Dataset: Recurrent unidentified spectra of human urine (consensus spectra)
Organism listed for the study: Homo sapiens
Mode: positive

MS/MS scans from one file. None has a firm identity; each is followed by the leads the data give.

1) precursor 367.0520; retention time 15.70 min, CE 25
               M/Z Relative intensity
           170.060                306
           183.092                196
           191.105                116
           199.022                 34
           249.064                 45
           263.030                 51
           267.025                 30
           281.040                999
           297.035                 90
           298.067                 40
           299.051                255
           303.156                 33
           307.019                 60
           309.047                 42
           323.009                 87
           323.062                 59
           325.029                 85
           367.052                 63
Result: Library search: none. Formula candidates: C16H16ClN2O4S+ (score 0.12, explains 71%).

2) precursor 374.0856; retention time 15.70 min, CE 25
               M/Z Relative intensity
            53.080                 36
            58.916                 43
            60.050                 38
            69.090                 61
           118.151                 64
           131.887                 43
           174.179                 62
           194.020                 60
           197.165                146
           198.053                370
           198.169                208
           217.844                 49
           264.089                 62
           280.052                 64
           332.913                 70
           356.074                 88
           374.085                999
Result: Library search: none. No confident formula. Neutral losses: H2O to 356.074, C6H8O6 to 198.053.

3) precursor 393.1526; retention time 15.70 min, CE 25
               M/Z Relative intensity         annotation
           204.088                 49        C9H10N5O+
           216.088                620       C10H10N5O+
           217.048                 22
           217.086                 38
           217.098                 49      C12H13N2O2+
           230.104                 63       C11H12N5O+
           240.089                 22
           246.099                 41      C11H12N5O2+
           258.099                 21
           300.110                999 C14H14N5O3+ (C2H7NO3 lost)
           333.132                 50 C14H17N6O4+ (C2H4O2 lost)
           343.115                 30
           361.126                 82 C15H17N6O5+ (CH4O lost)
           375.142                 52 C16H19N6O5+ (H2O lost)
           393.152                264        precursor
Result: [M+H]+ of C16H20N6O6; best candidate, uncertain: COC(=O)NC(C(=O)OC)C(O)Cc1c(C)nc2n(C)c3nc[nH]c3c(=O)n12. Likely class: Carboxylic acids and derivatives.
Candidates for C16H20N6O6 [M+H]+, with the chance of each: COC(=O)NC(C(=O)OC)C(O)Cc1c(C)nc2n(C)c3nc[nH]c3c(=O)n12 (66%); COC(=O)NC(CC(O)c1c(C)nc2n(C)c3nc[nH]c3c(=O)n12)C(=O)OC (in silico) (3%); none of these (31%)

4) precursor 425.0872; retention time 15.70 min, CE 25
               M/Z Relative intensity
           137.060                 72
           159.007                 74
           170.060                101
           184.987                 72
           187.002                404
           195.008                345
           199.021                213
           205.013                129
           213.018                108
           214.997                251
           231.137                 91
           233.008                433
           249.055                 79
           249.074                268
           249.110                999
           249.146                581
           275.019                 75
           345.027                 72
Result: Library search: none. Formula candidates: C11H23N4NaO8PS+ (score 0.14, explains 97%).

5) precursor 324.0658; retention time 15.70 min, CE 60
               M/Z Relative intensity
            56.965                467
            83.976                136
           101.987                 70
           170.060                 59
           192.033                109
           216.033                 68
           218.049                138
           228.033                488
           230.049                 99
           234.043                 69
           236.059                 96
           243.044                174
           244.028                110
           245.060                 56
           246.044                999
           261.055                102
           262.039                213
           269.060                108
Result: Likely calcium adduct ion: CaC15H14N3O3+.

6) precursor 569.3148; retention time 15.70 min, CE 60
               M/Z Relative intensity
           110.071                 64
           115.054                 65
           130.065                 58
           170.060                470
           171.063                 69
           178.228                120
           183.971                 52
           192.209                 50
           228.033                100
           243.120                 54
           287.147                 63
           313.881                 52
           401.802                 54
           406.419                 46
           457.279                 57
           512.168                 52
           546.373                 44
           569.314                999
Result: Tentative composition C24H50NaO13+. Another ion of the same compound would help confirm this.

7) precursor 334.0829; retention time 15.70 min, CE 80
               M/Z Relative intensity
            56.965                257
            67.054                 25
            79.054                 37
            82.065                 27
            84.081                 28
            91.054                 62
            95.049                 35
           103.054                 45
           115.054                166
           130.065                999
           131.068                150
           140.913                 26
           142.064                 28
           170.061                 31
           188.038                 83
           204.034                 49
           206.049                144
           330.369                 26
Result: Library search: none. No confident formula. Small ions: 130.065 C9H8N+, 115.054 C9H7+, 91.054 C7H7+.

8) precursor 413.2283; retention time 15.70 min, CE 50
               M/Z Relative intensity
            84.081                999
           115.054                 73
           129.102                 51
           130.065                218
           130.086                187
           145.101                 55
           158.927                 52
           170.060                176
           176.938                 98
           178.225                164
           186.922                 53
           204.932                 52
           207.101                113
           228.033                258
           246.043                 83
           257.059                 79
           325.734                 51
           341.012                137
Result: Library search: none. No confident formula. Small ions: 145.101 C11H13+, 130.086 C6H12NO2+, 130.065 C9H8N+, 129.102 C6H13N2O+, 84.081 C5H10N+.
